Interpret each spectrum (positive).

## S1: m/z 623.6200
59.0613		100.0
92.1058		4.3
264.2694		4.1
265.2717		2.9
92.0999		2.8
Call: Low-mass fragments fit 59.0613 C2H7N2+. Ranked ion formulas (unconfirmed): C38H79N4O2+ 0.18. It comes off at 3.1 min. Collision energy 30.

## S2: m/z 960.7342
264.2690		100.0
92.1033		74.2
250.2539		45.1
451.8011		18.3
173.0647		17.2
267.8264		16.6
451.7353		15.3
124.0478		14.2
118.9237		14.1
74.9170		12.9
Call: Probably Hex2Cer 41:1;O2, C53H101NO13, as [M+H]+. Some main peaks are unassigned, so the spectrum may be mixed. It comes off at 3.1 min. Collision energy 30.

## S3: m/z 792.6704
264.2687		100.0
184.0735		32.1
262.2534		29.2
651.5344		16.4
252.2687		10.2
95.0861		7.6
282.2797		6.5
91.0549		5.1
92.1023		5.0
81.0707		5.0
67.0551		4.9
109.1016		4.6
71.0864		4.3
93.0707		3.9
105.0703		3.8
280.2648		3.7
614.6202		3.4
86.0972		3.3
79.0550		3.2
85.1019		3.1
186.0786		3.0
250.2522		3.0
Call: Low-mass fragments fit 95.0861 C7H11+, 91.0549 C7H7+. The spectrum may be mixed. It comes off at 3.1 min. Collision energy 30.

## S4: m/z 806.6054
184.0735		100.0 "C5H15NO4P+"
131.0867		12.2 "C10H11+"
387.2870		10.5
661.4880		9.6
57.0706		9.6 "C4H9+"
802.7015		9.5
503.2360		9.3
107.1296		8.0
67.0550		7.6 "C5H7+"
59.0614		7.6
Call: Tentative composition C47H85NO7P+. Class: Glycerophospholipids. Estimated probability 0.74. It comes off at 3.1 min. Collision energy 30.

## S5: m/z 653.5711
59.0614		100.0
92.1014		71.4
57.0708		62.1 "C4H9+"
85.1021		58.3 "C6H13+"
88.1128		57.5
71.0864		54.4 "C5H11+"
341.3037		47.4
81.0705		43.4 "C6H9+"
95.0860		39.6 "C7H11+"
313.2716		26.8
97.1016		26.5 "C7H13+"
83.0863		23.9 "C6H11+"
239.2383		22.2 "C16H31O+"
109.1016		18.8 "C8H13+"
123.8763		15.7
55.9292		13.9
Call: Tentative composition C40H77O6+. Estimated probability 0.88. It comes off at 3.1 min. Collision energy 30.

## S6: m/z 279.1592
149.0236		100.0 "C8H5O3+"
57.0709		16.3 "C4H9+"
92.1039		11.8
98.9761		7.2
116.9860		4.3
177.0432		3.3
51.0535		2.0
Call: [M+H]+ of C16H22O4; best candidate, uncertain: MEHP, CCCCC(CC)COC(=O)c1ccccc1C(=O)O. Class: Benzene and substituted derivatives. Estimated probability 0.54. It comes off at 3.1 min. Collision energy 30.
Candidates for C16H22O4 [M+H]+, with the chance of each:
  0.54 MEHP, CCCCC(CC)COC(=O)c1ccccc1C(=O)O
  0.08 Dibutyl phthalate, CCCCOC(=O)c1ccccc1C(=O)OCCCC
  0.06 Octyl hydrogen phthalate, CCCCCCCCOC(=O)c1ccccc1C(=O)O
  0.04 Diisobutyl phthalate, CC(C)COC(=O)c1ccccc1C(=O)OCC(C)C
  0.28 other

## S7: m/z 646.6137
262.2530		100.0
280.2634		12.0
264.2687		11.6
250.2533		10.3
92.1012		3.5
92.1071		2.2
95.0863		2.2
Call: Ion formula C42H80NO3+; adduct and structure open. This scan alone may not settle the call. It comes off at 3.1 min. Collision energy 30.

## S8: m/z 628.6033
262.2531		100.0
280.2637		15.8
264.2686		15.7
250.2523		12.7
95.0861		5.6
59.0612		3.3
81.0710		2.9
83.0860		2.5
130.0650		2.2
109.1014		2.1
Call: Ion formula C42H78NO2+; adduct and structure open. This ion alone may not settle the call. It comes off at 3.2 min. Collision energy 30.

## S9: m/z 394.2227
209.1178		100.0 "C12H17O3+ (*C(C)(C)c1ccc(OCC(O)CO)cc1)"
135.0805		45.6 "C9H11O+"
96.1242		8.3
250.5997		7.9
76.6550		7.4
181.3705		7.0
Call: [M+NH4]+ of C21H28O6, probably Bisphenol A bis(2,3-dihydroxypropyl) ether, CC(C)(c1ccc(OCC(O)CO)cc1)c1ccc(OCC(O)CO)cc1. Class: Benzene and substituted derivatives. Estimated probability 0.81. It comes off at 3.2 min. Collision energy 30.
Candidates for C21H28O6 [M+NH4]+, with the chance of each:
  0.81 Bisphenol A bis(2,3-dihydroxypropyl) ether, CC(C)(c1ccc(OCC(O)CO)cc1)c1ccc(OCC(O)CO)cc1
  0.19 other

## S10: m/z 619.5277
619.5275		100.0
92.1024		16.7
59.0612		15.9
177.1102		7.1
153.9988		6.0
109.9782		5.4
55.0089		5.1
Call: Ion formula C37H72NaO5+; adduct and structure open. This ion alone may not settle the call. It comes off at 3.2 min. Collision energy 30.

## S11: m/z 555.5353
313.2736		100.0
71.0864		70.9 "C5H11+"
57.0709		65.7 "C4H9+"
85.1019		47.0 "C6H13+"
57.0344		30.1 "C3H5O+"
95.0862		24.8 "C7H11+"
92.1040		19.1
81.0708		17.0 "C6H9+"
97.1016		12.2 "C7H13+"
83.0862		11.8 "C6H11+"
109.1015		10.1 "C8H13+"
59.0613		8.9
67.0551		8.1 "C5H7+"
75.0449		7.9 "C3H7O2+"
69.0709		6.9 "C5H9+"
532.7982		6.8
257.2462		6.8
108.0467		6.2
113.0499		5.9
87.1117		5.6
65.9184		5.4
Call: Ion formula C35H71O4+; adduct and structure open. Class: Glycerolipids. Estimated probability 1.00. It comes off at 3.2 min. Collision energy 30.

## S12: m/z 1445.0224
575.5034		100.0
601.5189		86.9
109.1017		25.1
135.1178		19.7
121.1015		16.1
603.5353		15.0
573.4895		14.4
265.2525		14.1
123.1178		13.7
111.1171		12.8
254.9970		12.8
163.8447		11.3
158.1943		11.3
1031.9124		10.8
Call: Ion formula C79H148NO17P2+; adduct and structure open. Some main peaks are unassigned, so the spectrum may be mixed. It comes off at 3.2 min. Collision energy 30.

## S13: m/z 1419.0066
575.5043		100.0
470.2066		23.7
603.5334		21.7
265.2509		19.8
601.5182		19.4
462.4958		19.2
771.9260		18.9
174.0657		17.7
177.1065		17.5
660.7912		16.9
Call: Tentative composition C77H146NO17P2+. Some main peaks are unassigned, so the spectrum may be mixed. It comes off at 3.2 min. Collision energy 30.

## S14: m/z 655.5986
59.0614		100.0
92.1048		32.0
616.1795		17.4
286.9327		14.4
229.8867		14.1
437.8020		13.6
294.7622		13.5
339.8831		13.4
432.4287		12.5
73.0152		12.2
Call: Ion formula C39H79N2O5+; adduct and structure open. This ion alone may not settle the call. It comes off at 3.2 min. Collision energy 30.

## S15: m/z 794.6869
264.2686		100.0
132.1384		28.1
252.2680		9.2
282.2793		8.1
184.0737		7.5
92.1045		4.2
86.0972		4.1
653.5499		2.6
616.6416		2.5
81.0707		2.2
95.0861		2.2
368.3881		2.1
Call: Tentative composition C48H92NO7+. This ion alone may not settle the call. It comes off at 3.2 min. Collision energy 30.

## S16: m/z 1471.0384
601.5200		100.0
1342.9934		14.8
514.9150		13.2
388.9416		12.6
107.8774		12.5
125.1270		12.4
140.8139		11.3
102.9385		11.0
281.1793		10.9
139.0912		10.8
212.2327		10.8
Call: Tentative composition C81H150NO17P2+. Some main peaks are unassigned, so the spectrum may be mixed. It comes off at 3.3 min. Collision energy 30.

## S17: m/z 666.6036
59.0613		100.0
95.0861		95.3 "C7H11+"
102.1284		91.6
341.3030		80.1
57.0707		79.1 "C4H9+"
339.2903		72.9 "C21H39O3+"
81.0708		67.1 "C6H9+"
191.1745		65.5
309.2146		62.3
88.1128		56.2
138.9453		54.0
271.1902		53.1
Call: Tentative composition C41H80NO5+. Class: Glycerolipids. Estimated probability 0.81. It comes off at 3.3 min. Collision energy 30.

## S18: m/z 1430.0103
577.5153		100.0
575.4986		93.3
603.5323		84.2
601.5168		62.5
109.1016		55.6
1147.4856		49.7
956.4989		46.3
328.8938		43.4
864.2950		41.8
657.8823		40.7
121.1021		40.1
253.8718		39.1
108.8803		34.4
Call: Tentative composition C79H147O17P2+. Some main peaks are unassigned, so the spectrum may be mixed. It comes off at 3.3 min. Collision energy 30.

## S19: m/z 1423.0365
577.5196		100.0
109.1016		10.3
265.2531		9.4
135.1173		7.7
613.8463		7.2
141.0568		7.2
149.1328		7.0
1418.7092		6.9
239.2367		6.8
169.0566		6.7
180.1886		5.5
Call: Ion formula C77H150NO17P2+; adduct and structure open. Some main peaks are unassigned, so the spectrum may be mixed. It comes off at 3.3 min. Collision energy 30.

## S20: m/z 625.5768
341.3054		100.0 "C21H41O3+"
71.0864		80.7 "C5H11+"
57.0708		74.6 "C4H9+"
607.5634		73.1
95.0862		60.8 "C7H11+"
85.1020		52.1 "C6H13+"
81.0706		36.8 "C6H9+"
109.1018		29.3 "C8H13+"
97.1017		27.5 "C7H13+"
83.0862		25.9 "C6H11+"
69.0705		17.7 "C5H9+"
123.1173		16.3 "C9H15+"
67.0551		15.8 "C5H7+"
111.1171		15.8 "C8H15+"
267.2680		10.3
137.1326		9.3 "C10H17+"
57.0344		6.3 "C3H5O+"
55.0552		6.1 "C4H7+"
59.0613		5.9
89.9485		5.8
279.0768		5.7
175.1906		5.6
Call: Tentative composition C39H77O5+. It comes off at 3.3 min. Collision energy 30.

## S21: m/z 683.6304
59.0613		100.0 "C2H7N2+"
470.9117		10.0
87.0014		9.6
164.0843		9.6
239.7427		8.9
Call: Tentative composition C41H83N2O5+. This ion alone may not settle the call. Estimated probability 0.79. It comes off at 3.3 min. Collision energy 30.

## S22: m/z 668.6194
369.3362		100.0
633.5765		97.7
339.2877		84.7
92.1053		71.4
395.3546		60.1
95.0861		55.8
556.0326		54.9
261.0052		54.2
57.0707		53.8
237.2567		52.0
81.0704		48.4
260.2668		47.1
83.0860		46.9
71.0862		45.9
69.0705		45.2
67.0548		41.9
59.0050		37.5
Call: Ion formula C41H82NO5+; adduct and structure open. It comes off at 3.3 min. Collision energy 30.

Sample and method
Sample origin: Homo sapiens
MS platform: Thermo Q Exactive Orbitrap
Strain: A375
Material: melanoma cells
Method: positive ion mode, C18 reversed phase
Extract: methanol
Sample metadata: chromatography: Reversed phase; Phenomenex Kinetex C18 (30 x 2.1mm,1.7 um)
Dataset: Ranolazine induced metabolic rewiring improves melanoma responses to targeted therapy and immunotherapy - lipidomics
